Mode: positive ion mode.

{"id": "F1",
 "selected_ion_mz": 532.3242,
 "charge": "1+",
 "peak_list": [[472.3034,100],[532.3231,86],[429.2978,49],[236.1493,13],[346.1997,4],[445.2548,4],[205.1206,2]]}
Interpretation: Ion formula probably C28H47NNaO7+. Class: Prenol lipids. Elutes at 517 s.
Annotated peaks: m/z 532.3231 C28H47NNaO7+ precursor; m/z 472.3034 C26H43NNaO5+ loss of C2H4O2; m/z 429.2978 C25H42NaO4+; m/z 236.1493 C10H22NO5+

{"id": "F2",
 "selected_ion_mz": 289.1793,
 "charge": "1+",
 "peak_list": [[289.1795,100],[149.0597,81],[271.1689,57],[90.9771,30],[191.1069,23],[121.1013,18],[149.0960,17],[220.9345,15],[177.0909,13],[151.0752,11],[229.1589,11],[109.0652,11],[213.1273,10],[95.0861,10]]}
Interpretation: Ion C18H25O3+, likely [M+H]+ of C18H24O3; structure open. Elutes at 542 s.
Annotated peaks: m/z 289.1795 C18H25O3+ precursor; m/z 271.1689 C18H23O2+ loss of H2O; m/z 229.1589 C16H21O+ loss of C2H4O2; m/z 213.1273 C15H17O+ loss of C3H8O2; m/z 191.1069 C12H15O2+ loss of C6H10O; m/z 177.0909 C11H13O2+; m/z 151.0752 C9H11O2+; m/z 149.0960 C10H13O+; m/z 149.0597 C9H9O2+; m/z 109.0652 C7H9O+; m/z 95.0861 C7H11+

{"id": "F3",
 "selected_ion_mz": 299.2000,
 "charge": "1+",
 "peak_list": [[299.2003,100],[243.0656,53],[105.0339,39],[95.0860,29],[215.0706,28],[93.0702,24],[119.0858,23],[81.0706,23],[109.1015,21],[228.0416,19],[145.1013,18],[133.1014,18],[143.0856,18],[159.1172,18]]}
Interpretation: Ion formula C20H27O2+; adduct and structure open. Elutes at 562 s.
Ranked candidates for C20H28O3 [M+H-H2O]+: 15-deoxy-PGJ2, CCCCCC=CC=C1C(=O)C=CC1CC=CCCCC(=O)O (16%); none of these (84%)
Annotated peaks: m/z 299.2003 C20H27O2+ precursor; m/z 159.1172 C12H15+; m/z 143.0856 C11H11+; m/z 119.0858 C9H11+; m/z 109.1015 C8H13+; m/z 105.0339 C7H5O+; m/z 95.0860 C7H11+; m/z 93.0702 C7H9+; m/z 81.0706 C6H9+

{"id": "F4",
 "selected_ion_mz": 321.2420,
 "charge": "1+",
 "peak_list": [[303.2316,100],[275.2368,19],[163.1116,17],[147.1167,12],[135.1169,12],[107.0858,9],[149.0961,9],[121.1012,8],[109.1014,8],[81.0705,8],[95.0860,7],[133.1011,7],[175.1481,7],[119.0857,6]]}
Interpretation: Tentatively 12,15-Epoxy-13,14-dimethyloctadeca-12,14,16-trienoic acid, CC=Cc1oc(CCCCCCCCCCC(=O)O)c(C)c1C or a related isomer (C20H32O3, [M+H]+). Elutes at 573 s.
Ranked candidates for C20H32O3 [M+H]+: 12,15-Epoxy-13,14-dimethyloctadeca-12,14,16-trienoic acid, CC=Cc1oc(CCCCCCCCCCC(=O)O)c(C)c1C (58%); 6-Oxocativic acid, CC1=CC(=O)C2C(C)(C)CCCC2(C)C1CCC(C)CC(=O)O (6%); none of these (36%)
Annotated peaks: m/z 303.2316 C20H31O2+ loss of H2O; m/z 275.2368 C19H31O+ loss of CH2O2; m/z 175.1481 C13H19+; m/z 163.1116 C11H15O+; m/z 149.0961 C10H13O+; m/z 147.1167 C11H15+; m/z 135.1169 C10H15+; m/z 119.0857 C9H11+; m/z 109.1014 C8H13+; m/z 107.0858 C8H11+; m/z 95.0860 C7H11+; m/z 81.0705 C6H9+

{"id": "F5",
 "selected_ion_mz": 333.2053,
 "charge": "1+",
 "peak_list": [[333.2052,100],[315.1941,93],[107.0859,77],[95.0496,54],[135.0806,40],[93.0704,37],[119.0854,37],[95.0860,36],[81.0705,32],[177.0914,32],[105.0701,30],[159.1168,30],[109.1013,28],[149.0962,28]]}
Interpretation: Ion formula C20H29O4+; adduct and structure open. Elutes at 585 s.
Annotated peaks: m/z 333.2052 C20H29O4+ precursor; m/z 177.0914 C11H13O2+; m/z 159.1168 C12H15+; m/z 149.0962 C10H13O+; m/z 135.0806 C9H11O+; m/z 119.0854 C9H11+; m/z 109.1013 C8H13+; m/z 107.0859 C8H11+; m/z 105.0701 C8H9+; m/z 95.0860 C7H11+; m/z 95.0496 C6H7O+; m/z 93.0704 C7H9+; m/z 81.0705 C6H9+

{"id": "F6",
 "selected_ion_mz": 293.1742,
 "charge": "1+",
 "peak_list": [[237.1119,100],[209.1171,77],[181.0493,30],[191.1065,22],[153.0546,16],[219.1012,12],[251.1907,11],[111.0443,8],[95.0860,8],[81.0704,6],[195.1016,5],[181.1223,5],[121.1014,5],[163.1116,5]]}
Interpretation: Ion C17H25O4+, likely [M+H]+ of C17H24O4; structure open. Elutes at 604 s.
Annotated peaks: m/z 237.1119 C13H17O4+ loss of C4H8; m/z 219.1012 C13H15O3+ loss of C4H10O; m/z 209.1171 C12H17O3+ loss of C5H8O; m/z 195.1016 C11H15O3+ loss of C6H10O; m/z 191.1065 C12H15O2+; m/z 181.1223 C11H17O2+; m/z 181.0493 C9H9O4+; m/z 163.1116 C11H15O+; m/z 153.0546 C8H9O3+; m/z 111.0443 C6H7O2+; m/z 95.0860 C7H11+; m/z 81.0704 C6H9+

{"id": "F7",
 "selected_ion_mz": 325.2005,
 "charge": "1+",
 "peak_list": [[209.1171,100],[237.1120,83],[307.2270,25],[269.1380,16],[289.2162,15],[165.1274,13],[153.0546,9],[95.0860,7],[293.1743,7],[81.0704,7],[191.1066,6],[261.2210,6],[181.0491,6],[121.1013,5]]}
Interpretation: Ion formula probably C18H29O5+. Elutes at 607 s.
Annotated peaks: m/z 293.1743 C17H25O4+ loss of CH4O; m/z 269.1380 C14H21O5+ loss of C4H8; m/z 237.1120 C13H17O4+ loss of C5H12O; m/z 209.1171 C12H17O3+; m/z 191.1066 C12H15O2+; m/z 181.0491 C9H9O4+; m/z 165.1274 C11H17O+; m/z 153.0546 C8H9O3+; m/z 95.0860 C7H11+; m/z 81.0704 C6H9+

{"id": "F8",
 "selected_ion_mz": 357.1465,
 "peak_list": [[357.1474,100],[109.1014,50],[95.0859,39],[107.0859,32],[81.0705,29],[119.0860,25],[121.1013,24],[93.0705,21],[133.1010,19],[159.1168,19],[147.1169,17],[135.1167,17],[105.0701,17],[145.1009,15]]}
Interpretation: Low-mass fragments fit 159.1168 C12H15+, 147.1169 C11H15+, 135.1167 C10H15+, 119.0860 C9H11+, 109.1014 C8H13+, 107.0859 C8H11+, 105.0701 C8H9+, 95.0859 C7H11+, 93.0705 C7H9+, 81.0705 C6H9+. No confident formula. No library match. Elutes at 614 s.

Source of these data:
Source given for the study: environmental samples
MS platform: Q Exactive
Preparation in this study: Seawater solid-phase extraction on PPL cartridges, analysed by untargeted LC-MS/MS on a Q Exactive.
Sample metadata: material: coastal sea water DOM; extract: PPL solid-phase extraction
Study: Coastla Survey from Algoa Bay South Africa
